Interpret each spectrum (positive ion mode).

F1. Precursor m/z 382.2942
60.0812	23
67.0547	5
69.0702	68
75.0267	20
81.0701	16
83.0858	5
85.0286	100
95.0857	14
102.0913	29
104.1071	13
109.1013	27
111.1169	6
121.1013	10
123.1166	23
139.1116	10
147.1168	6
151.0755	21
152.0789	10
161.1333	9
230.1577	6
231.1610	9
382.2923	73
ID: Tentative formulas, best first: C22H40NO4+ (85% of fragment height). Under C22H40NO4+: peaks explained: 161.1333 C12H17+, 151.0755 C9H11O2+, 147.1168 C11H15+, 139.1116 C9H15O+, 123.1166 C9H15+, 121.1013 C9H13+, 111.1169 C8H15+, 109.1013 C8H13+, 104.1071 C5H14NO+, 102.0913 C5H12NO+, 95.0857 C7H11+, 85.0286 C4H5O2+, 83.0858 C6H11+, 81.0701 C6H9+, 69.0702 C5H9+, 67.0547 C5H7+, 60.0812 C3H10N+. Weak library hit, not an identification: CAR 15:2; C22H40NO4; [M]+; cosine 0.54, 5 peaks. Elutes at 4.7 min.

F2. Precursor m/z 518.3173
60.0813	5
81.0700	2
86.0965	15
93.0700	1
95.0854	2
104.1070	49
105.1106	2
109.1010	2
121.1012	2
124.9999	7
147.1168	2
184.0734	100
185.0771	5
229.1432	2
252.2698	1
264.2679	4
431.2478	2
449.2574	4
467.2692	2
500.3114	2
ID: By mass alone: 104.1070 C5H14NO+, 86.0965 C5H12N+, 60.0813 C3H10N+. No formula scored well. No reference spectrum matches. Elutes at 4.9 min.

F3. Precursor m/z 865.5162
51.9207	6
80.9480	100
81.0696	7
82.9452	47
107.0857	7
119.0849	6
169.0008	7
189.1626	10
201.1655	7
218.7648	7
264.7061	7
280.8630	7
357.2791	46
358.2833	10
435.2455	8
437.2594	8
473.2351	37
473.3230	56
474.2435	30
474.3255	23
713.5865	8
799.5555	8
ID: By mass alone: 119.0849 C9H11+, 107.0857 C8H11+, 81.0696 C6H9+. No formula scored well. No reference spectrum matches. Elutes at 5.0 min.

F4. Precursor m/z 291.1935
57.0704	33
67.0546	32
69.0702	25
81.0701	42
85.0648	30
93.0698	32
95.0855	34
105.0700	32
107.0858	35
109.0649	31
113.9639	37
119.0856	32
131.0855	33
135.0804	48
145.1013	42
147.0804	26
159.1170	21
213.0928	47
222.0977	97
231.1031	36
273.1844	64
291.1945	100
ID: Composition C18H27O3+; not identified further. Estimated probability 1.00. Elutes at 4.2 min.
Peaks: 291.1945 C18H27O3+ (precursor) | 273.1844 C18H25O2+ (H2O lost) | 159.1170 C12H15+ (C6H12O3 lost) | 147.0804 C10H11O+ (C8H16O2 lost) | 145.1013 C11H13+ (C7H14O3 lost) | 135.0804 C9H11O+ (C9H16O2 lost) | 131.0855 C10H11+ (C8H16O3 lost) | 119.0856 C9H11+ (C9H16O3 lost) | 109.0649 C7H9O+ (C11H18O2 lost) | 107.0858 C8H11+ (C10H16O3 lost) | 105.0700 C8H9+ (C10H18O3 lost) | 95.0855 C7H11+ (C11H16O3 lost) | 93.0698 C7H9+ (C11H18O3 lost) | 85.0648 C5H9O+ | 81.0701 C6H9+ | 69.0702 C5H9+ | 67.0546 C5H7+ | 57.0704 C4H9+

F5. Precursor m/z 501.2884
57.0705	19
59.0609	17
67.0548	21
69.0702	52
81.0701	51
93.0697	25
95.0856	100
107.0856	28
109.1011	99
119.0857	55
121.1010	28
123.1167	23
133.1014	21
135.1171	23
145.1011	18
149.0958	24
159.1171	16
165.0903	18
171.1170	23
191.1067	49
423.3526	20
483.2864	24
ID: By mass alone: 171.1170 C13H15+, 159.1171 C12H15+, 145.1011 C11H13+, 135.1171 C10H15+, 133.1014 C10H13+, 123.1167 C9H15+, 121.1010 C9H13+, 119.0857 C9H11+, 109.1011 C8H13+, 107.0856 C8H11+, 95.0856 C7H11+, 93.0697 C7H9+, 81.0701 C6H9+, 69.0702 C5H9+, 67.0548 C5H7+, 59.0609 C2H7N2+, 57.0705 C4H9+. No formula scored well. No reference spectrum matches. Elutes at 5.1 min.

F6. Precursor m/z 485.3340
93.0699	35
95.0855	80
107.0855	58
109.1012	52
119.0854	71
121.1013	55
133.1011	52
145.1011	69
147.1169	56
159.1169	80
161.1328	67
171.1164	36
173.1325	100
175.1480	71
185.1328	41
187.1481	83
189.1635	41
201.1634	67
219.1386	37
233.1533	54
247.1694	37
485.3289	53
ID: By mass alone: 173.1325 C13H17+, 171.1164 C13H15+, 161.1328 C12H17+, 159.1169 C12H15+, 147.1169 C11H15+, 145.1011 C11H13+, 133.1011 C10H13+, 121.1013 C9H13+, 119.0854 C9H11+, 109.1012 C8H13+, 107.0855 C8H11+, 95.0855 C7H11+, 93.0699 C7H9+. No formula scored well. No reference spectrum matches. Elutes at 4.3 min.

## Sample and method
Sample origin: Mus musculus
Instrument: Q Exactive
Study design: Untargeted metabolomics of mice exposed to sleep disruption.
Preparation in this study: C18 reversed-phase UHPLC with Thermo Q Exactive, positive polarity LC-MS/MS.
Strain: C57BL/6N
Treatment: sleep disruption (group not specified)
Method: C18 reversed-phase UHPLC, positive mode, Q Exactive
Title: ONR MouseStudy
